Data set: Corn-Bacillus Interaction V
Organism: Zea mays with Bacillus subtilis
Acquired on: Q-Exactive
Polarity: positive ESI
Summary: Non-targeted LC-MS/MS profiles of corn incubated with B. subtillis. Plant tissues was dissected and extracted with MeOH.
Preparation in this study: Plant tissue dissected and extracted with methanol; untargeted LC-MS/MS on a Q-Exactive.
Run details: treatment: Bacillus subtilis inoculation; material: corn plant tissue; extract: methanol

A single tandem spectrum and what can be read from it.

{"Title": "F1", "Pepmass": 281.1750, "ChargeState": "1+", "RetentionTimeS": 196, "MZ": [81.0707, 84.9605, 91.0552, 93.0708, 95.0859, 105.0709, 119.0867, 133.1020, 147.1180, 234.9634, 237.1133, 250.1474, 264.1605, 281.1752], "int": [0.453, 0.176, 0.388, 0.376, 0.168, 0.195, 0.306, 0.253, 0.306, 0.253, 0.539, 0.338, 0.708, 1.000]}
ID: Ion C16H25O4+, likely [M+H]+ of C16H24O4; structure open.
